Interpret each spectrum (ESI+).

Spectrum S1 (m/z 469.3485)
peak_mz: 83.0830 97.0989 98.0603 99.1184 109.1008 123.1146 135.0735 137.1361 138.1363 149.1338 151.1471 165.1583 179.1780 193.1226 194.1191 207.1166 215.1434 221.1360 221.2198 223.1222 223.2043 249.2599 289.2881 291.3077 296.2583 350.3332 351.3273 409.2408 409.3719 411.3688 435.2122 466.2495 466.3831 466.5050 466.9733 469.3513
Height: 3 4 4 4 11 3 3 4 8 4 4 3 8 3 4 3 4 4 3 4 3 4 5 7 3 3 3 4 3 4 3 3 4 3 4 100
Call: Low-mass fragments fit 151.1471 C11H19+, 109.1008 C8H13+, 98.0603 C5H8NO+. No confident formula. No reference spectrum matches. Observed at 8.3 min.

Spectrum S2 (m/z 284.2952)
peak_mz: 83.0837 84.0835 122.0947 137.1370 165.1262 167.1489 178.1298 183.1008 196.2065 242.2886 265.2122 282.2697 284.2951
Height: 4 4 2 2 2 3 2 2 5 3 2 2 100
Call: Ion C18H38NO+, likely [M+H]+ of C18H37NO; structure open. Observed at 8.3 min.

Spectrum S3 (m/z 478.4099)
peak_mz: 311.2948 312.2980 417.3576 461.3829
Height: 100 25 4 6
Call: The ion is C26H56NO6+. Much of the strong signal is not assigned to this ion. Observed at 8.2 min.

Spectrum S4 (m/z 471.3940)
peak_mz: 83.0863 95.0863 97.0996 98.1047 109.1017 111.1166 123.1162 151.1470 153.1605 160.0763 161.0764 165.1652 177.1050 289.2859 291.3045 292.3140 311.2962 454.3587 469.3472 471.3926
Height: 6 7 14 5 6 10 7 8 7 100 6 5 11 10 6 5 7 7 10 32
ann: [C6H11+] [C7H11+] - - [C8H13+] [C8H15+] [C9H15+] [C11H19+] - [C10H10NO+] - - - [C16H37N2O2+] [C21H39+] - - - - [C30H51N2O2+ (precursor)]
Call: [M+H]+ of C30H50N2O2; probably N-arachinoyl-5-hydroxytryptamide, CCCCCCCCCCCCCCCCCCCC(=O)NCCc1c[nH]c2ccc(O)cc12 or a near isomer. Class: Indoles and derivatives. Confidence 0.75. Observed at 8.2 min.
Candidates for C30H50N2O2 [M+H]+, with the chance of each: N-arachinoyl-5-hydroxytryptamide, CCCCCCCCCCCCCCCCCCCC(=O)NCCc1c[nH]c2ccc(O)cc12 75%; none of these 25%

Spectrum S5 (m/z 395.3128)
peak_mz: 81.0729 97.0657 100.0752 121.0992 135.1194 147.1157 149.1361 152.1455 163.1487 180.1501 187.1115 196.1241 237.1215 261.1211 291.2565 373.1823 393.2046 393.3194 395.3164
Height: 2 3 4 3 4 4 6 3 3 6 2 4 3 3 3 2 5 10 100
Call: Ion formula probably C24H43O4+. A better scan would help confirm this. Observed at 8.2 min.

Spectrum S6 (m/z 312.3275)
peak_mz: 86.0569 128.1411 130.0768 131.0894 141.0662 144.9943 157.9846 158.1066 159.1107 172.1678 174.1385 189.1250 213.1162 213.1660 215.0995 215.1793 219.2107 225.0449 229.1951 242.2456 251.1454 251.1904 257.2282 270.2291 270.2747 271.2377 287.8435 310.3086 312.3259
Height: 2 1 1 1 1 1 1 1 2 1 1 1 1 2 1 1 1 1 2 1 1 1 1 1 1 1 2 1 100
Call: Ion formula probably C20H42NO+. A better scan would help confirm this. Observed at 8.3 min.

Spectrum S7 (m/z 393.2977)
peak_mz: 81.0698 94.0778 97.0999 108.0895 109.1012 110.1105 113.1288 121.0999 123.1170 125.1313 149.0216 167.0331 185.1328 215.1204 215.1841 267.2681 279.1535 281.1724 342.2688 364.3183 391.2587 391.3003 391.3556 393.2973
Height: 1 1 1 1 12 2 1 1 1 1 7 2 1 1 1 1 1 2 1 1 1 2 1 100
ann: [C6H9+] - - - [C8H13+] - - [C9H13+] [C9H15+] [C9H17+] - - [C14H17+] - - [C18H35O+] - [C14H26NaO4+] - - - - - [C22H42NaO4+ (precursor)]
Call: Ion formula probably C22H42NaO4+. Confidence 0.60. Observed at 8.4 min.

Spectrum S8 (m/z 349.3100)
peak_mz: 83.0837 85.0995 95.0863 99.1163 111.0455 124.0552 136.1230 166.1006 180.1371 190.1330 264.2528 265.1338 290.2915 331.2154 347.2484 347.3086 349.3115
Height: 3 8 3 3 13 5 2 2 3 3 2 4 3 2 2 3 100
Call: Ion formula probably C23H41O2+. A better scan would help confirm this. Observed at 8.2 min.

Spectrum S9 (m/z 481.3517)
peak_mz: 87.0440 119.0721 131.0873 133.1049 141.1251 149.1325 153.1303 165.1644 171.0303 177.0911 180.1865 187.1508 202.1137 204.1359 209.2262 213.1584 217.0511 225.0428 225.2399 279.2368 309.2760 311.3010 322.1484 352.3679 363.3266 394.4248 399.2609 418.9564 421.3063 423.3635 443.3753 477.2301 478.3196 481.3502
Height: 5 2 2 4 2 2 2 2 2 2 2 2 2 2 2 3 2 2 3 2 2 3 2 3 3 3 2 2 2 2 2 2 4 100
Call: Ion formula probably C26H50NaO6+. Another ion of the same compound would help confirm this. Observed at 8.4 min.

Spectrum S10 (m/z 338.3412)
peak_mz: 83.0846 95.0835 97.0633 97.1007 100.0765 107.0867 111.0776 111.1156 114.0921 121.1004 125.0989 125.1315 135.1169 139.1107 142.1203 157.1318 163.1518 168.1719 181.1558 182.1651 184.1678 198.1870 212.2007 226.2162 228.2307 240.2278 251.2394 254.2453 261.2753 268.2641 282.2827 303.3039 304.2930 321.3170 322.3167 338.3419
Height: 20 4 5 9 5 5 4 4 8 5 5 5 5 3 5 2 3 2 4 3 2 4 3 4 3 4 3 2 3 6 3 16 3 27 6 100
ann: [C6H11+] - - [C7H13+] [C5H10NO+] - - [C8H15+] [C6H12NO+] [C9H13+] - [C9H17+] [C10H15+] [C9H15O+] - - - - - - - - [C13H26NO+] [C14H28NO+] [C14H30NO+] - - - - [C17H34NO+ (loss of C5H10)] - [C22H39+ (loss of H2O + NH3)] - - - [C22H44NO+ (precursor)]
Call: The ion is C22H44NO+. Confidence 0.99. Observed at 8.4 min.

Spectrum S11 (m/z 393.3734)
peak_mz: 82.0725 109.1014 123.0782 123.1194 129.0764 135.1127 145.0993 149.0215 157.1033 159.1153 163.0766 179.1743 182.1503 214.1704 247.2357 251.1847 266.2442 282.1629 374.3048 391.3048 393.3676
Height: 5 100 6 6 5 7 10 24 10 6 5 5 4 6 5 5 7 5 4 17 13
ann: - [C8H13+] - - - - - - - - - - - - - - - - - - [C26H49O2+ (precursor)]
Call: The ion is C26H49O2+. A better scan would help confirm this. Confidence 0.90. Observed at 8.4 min.

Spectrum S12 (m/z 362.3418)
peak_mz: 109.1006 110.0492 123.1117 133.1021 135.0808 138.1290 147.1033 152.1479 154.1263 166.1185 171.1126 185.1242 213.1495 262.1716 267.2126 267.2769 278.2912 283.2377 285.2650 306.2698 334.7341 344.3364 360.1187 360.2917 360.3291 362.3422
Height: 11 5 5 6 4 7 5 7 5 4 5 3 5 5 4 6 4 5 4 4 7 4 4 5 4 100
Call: The ion is C24H44NO+. Observed at 8.3 min.

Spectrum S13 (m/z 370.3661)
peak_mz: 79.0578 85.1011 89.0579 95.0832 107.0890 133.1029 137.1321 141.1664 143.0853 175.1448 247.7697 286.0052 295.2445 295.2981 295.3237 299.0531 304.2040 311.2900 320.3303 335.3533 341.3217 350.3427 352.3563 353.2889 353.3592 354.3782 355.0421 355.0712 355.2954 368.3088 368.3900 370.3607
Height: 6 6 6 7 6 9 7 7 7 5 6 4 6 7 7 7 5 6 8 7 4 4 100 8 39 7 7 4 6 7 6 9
ann: - [C6H13+] - - - - [C10H17+] - - - - - - [C20H39O+ (loss of C3H9NO)] - - - - [C22H42N+ (loss of CH6O2)] - - - [C23H46NO+ (loss of H2O)] - - - - - - - - -
Call: Ion formula probably C23H48NO2+. Confidence 0.60. Observed at 8.3 min.

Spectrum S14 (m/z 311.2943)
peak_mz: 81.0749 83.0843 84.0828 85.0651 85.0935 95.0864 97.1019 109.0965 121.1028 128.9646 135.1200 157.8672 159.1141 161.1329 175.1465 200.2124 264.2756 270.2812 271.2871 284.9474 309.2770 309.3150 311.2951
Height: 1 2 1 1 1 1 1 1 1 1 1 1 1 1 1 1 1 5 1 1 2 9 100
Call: Ion C20H39O2+, likely [M+H]+ of C20H38O2; structure open. Observed at 8.1 min.

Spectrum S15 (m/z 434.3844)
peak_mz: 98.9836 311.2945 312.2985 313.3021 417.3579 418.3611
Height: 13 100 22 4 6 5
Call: The ion is C24H52NO5+. Much of the strong signal is not assigned to this ion. Observed at 8.2 min.

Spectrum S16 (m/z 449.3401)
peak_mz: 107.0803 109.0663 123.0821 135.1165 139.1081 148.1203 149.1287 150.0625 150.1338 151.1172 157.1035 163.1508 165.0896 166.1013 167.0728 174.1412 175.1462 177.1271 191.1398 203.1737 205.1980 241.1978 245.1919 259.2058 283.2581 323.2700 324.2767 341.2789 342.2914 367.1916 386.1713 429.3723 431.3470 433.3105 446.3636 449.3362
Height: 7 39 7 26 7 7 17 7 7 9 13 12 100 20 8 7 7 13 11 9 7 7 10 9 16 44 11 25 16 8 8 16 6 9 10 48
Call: Ion formula probably C29H46NaO2+. Another ion of the same compound would help confirm this. Observed at 8.1 min.

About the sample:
Sample origin: Homo sapiens
Instrument: maXis
Study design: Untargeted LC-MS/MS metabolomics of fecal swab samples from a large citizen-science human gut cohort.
Clinical group: unhealthy (not otherwise specified)
Extract: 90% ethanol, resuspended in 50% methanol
Material: feces
Title: AmericanGut3K dataset
Keywords: Fecal
Repository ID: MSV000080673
